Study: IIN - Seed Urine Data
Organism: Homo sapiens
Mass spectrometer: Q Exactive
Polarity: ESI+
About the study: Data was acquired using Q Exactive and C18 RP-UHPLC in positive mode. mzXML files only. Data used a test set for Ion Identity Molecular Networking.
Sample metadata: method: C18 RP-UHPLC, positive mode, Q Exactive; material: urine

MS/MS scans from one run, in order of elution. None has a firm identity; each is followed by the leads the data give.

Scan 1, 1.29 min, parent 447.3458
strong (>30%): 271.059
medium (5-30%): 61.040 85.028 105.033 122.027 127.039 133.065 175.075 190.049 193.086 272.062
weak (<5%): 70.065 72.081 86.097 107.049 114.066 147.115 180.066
Tentative composition C28H47O4+. Some main peaks are unassigned, so the spectrum may be mixed.

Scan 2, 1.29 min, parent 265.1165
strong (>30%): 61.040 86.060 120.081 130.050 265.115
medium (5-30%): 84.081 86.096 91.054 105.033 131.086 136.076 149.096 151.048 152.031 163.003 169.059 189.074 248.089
Neutral losses: NH3 to 248.089. Low-mass fragments fit 130.050 C5H8NO3+, 120.081 C8H10N+, 86.096 C5H12N+, 86.060 C4H8NO+, 84.081 C5H10N+. Commonly read as 120.081 (phenylalanine immonium), 86.096 (leucine or isoleucine immonium), 84.081 (lysine or pipecolate immonium), though other structures fit. Ranked ion formulas (unconfirmed): C11H18N2NaO4+ 0.09. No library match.

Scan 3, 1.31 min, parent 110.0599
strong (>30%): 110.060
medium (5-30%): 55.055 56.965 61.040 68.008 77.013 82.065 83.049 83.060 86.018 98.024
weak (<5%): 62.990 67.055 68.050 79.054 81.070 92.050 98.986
Neutral losses: H2O to 92.050, HCN to 83.049, CO to 82.065, C2H2O to 68.050. Tentative composition C6H8NO+.

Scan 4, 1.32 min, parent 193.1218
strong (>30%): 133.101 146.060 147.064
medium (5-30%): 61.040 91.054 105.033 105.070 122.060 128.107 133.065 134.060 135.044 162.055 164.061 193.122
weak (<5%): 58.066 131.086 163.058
Neutral losses: C2H4O2 to 133.101. C12H17O2+; most likely C12H16O2 as [M+H]+. No structure assigned. Some main peaks are unassigned, so the spectrum may be mixed.

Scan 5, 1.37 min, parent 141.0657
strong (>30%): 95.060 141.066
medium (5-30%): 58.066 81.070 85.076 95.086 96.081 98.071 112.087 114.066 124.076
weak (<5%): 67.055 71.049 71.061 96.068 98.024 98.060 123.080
Neutral losses: CH2O2 to 95.060. C6H9N2O2+; most likely C6H8N2O2 as [M+H]+. No structure assigned.

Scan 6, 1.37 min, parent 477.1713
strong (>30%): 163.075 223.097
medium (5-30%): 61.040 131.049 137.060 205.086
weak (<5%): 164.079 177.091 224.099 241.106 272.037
Tentative composition C19H29N2O12+. Another ion of the same compound would help confirm this.

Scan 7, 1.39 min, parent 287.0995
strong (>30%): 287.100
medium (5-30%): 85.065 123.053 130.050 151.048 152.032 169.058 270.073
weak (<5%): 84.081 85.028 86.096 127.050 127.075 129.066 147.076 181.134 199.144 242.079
Neutral losses: NH3 to 270.073, CH3NO to 242.079. Tentatively Phenylacetylglutamine, NC(=O)CCC(NC(=O)Cc1ccccc1)C(=O)O (C13H16N2O4, [M+Na]+). Likely class: Carboxylic acids and derivatives. This scan alone may not settle the call.
Possible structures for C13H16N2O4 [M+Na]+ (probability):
Phenylacetylglutamine, NC(=O)CCC(NC(=O)Cc1ccccc1)C(=O)O (58%)
none of these (42%)

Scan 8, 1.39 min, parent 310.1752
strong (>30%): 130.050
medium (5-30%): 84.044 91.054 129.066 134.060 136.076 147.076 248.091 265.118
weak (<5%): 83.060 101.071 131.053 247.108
Neutral losses: C2H7N to 265.118. Tentative composition C15H24N3O4+.

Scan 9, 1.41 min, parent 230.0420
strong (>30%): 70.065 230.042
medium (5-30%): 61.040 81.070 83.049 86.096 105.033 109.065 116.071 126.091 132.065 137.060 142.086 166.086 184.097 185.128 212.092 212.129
Tentative composition C7H13KNO5+.

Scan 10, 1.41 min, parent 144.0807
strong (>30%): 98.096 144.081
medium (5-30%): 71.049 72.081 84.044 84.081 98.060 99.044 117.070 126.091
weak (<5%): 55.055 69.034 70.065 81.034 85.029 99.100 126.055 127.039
Neutral losses: HCN to 117.070. Tentative composition C10H10N+. This scan alone may not settle the call.

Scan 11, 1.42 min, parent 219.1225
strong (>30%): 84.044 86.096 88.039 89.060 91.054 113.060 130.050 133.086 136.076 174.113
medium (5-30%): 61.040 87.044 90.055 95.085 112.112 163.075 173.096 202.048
Low-mass fragments fit 136.076 C8H10NO+, 113.060 C6H9O2+, 89.060 C4H9O2+, 86.096 C5H12N+, 84.044 C4H6NO+. Commonly read as 136.076 (tyrosine immonium), 89.060 (polyethylene glycol unit), 86.096 (leucine or isoleucine immonium), though other structures fit. No formula scored well. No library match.

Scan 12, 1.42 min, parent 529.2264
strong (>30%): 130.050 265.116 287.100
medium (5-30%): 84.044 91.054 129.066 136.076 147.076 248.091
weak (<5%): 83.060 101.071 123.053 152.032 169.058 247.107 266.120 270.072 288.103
Tentative composition C26H33N4O8+.

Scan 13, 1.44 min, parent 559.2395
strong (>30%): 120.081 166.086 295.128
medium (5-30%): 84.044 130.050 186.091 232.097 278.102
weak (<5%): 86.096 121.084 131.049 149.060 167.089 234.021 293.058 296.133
Low-mass fragments fit 130.050 C5H8NO3+, 120.081 C8H10N+, 84.044 C4H6NO+. Commonly read as 120.081 (phenylalanine immonium), though other structures fit. Ranked ion formulas (unconfirmed): C27H35N4O9+ 0.12. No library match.

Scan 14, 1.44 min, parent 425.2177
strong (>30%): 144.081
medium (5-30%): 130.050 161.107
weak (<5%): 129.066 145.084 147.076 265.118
Low-mass fragments fit 161.107 C10H13N2+, 144.081 C10H10N+, 130.050 C5H8NO3+. Ranked ion formulas (unconfirmed): C23H29N4O4+ 0.69. If right, neutral C23H28N4O4, [M+H]+. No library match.

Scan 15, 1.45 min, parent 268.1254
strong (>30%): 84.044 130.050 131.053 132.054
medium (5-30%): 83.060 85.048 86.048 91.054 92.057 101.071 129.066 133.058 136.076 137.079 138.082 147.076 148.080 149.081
Low-mass fragments fit 149.081 C6H13O4+, 130.050 C5H8NO3+, 129.066 C5H9N2O2+, 84.044 C4H6NO+, 83.060 C4H7N2+. Commonly read as 84.044 (glutamate or glutamine fragment), though other structures fit. No formula scored well. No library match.
